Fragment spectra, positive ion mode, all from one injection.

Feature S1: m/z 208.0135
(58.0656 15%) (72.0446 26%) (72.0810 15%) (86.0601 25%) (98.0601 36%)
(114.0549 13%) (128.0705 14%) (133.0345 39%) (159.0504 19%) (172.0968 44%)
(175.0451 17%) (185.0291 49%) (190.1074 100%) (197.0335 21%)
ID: Reads as inorganic or metal-containing ion. This scan alone may not settle the call. Confidence 0.76. RT 0.3 min.

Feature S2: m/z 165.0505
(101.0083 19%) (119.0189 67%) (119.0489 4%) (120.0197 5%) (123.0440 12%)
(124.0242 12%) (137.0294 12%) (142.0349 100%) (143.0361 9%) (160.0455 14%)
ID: Likely magnesium adduct ion: MgC6H9N2O2+. Confidence 0.94. RT 0.3 min.

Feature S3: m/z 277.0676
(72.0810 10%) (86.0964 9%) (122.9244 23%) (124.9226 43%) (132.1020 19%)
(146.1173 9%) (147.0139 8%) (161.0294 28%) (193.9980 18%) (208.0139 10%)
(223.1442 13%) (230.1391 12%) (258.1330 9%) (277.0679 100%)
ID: Low-mass fragments fit 72.0810 C4H10N+. RT 0.3 min.

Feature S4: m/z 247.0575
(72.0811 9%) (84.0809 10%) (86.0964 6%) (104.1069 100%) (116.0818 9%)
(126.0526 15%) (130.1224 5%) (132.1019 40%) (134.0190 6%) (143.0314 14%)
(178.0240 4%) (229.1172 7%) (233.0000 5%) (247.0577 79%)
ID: Low-mass fragments fit 86.0964 C5H12N+, 84.0809 C5H10N+, 72.0811 C4H10N+. RT 0.3 min.

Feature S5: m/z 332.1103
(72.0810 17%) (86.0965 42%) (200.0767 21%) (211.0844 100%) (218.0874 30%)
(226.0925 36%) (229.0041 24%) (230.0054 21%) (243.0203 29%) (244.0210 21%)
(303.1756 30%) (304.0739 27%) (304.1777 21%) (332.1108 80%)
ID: Low-mass fragments fit 86.0965 C5H12N+, 72.0810 C4H10N+. Possible markers: 86.0965 (leucine or isoleucine immonium). RT 0.3 min.

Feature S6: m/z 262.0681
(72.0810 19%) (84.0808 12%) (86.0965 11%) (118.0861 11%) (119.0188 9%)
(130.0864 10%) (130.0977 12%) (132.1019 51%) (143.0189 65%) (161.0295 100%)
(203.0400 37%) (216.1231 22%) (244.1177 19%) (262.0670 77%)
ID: Tentative composition C8H17KNO6+. This ion alone may not settle the call. RT 0.3 min.

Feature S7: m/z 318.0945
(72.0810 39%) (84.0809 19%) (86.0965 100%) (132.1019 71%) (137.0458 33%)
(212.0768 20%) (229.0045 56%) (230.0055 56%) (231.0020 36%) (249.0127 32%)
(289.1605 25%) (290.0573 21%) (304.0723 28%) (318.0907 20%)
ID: Low-mass fragments fit 86.0965 C5H12N+, 84.0809 C5H10N+, 72.0810 C4H10N+. Possible markers: 86.0965 (leucine or isoleucine immonium), 84.0809 (lysine or pipecolate immonium). RT 0.3 min.

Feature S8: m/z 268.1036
(72.0810 8%)[C4H10N+ (loss of C6H4N4O4)] (86.0964 18%) (118.0861 11%) (132.1018 14%) (136.0617 94%)[C5H6N5+ protonated adenine]
(137.0457 100%)[C5H5N4O+ (loss of C5H9NO3)] (268.1020 5%)[C10H14N5O4+ precursor]
ID: Likely Adenosine, Nc1ncnc2c1ncn2C1OC(CO)C(O)C1O (C10H13N5O4, [M+H]+). Confidence 0.76. RT 0.4 min.
Structure candidates for C10H13N5O4 [M+H]+, most likely first: Adenosine, Nc1ncnc2c1ncn2C1OC(CO)C(O)C1O, p=0.76; something else, p=0.24

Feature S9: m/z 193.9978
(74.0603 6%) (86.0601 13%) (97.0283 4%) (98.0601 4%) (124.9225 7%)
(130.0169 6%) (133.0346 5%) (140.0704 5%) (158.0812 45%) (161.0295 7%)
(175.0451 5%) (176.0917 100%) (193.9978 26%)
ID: Unknown. RT 0.3 min.

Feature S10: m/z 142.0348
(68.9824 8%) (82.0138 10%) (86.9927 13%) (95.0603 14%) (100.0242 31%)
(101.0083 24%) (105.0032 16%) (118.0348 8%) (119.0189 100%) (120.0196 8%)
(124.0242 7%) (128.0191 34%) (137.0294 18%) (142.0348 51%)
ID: Losses from the precursor: C2H2O to 100.0242, C2H4O2 to 82.0138. RT 0.3 min.

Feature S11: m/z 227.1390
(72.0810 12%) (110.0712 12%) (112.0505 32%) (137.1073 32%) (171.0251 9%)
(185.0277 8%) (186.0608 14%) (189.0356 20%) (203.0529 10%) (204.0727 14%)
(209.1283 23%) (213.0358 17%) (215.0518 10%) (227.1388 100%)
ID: Tentative composition C11H19N2O3+. This scan alone may not settle the call. RT 0.3 min.

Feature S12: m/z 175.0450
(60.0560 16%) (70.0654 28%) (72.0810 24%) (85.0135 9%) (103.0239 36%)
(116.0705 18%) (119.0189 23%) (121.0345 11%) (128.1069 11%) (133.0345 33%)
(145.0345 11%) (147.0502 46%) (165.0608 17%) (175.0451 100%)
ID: Losses from the precursor: CO to 147.0502, CH2O to 145.0345, C2H2O to 133.0345. RT 0.3 min.

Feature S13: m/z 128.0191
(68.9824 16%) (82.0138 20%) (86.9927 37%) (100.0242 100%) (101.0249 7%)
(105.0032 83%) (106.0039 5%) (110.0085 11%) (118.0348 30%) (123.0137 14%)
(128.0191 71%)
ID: Likely magnesium adduct ion: MgC3H6NO3+. Confidence 0.73. RT 0.3 min.

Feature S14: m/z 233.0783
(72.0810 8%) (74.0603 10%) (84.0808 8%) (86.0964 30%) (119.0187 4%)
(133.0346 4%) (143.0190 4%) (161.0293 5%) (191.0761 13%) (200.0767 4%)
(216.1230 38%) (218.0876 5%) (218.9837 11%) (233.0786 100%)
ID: Low-mass fragments fit 86.0964 C5H12N+, 84.0808 C5H10N+, 74.0603 C3H8NO+, 72.0810 C4H10N+. Possible markers: 86.0964 (leucine or isoleucine immonium), 84.0808 (lysine or pipecolate immonium). RT 0.3 min.

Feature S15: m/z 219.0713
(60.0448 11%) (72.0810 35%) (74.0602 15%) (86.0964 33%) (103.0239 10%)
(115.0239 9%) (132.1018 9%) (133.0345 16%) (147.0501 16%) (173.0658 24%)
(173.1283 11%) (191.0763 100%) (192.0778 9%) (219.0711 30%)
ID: Losses from the precursor: CO to 191.0763, CH2O2 to 173.0658. Low-mass fragments fit 60.0448 C2H6NO+. RT 0.4 min.

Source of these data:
Organism or sample type: Homo sapiens
MS platform: Q Exactive
Study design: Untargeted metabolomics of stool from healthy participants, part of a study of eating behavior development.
Material: stool
Clinical group: healthy
Extract: ethanol-water (9:1)
Method: C18 RP-UHPLC, Q Exactive, positive mode
Study: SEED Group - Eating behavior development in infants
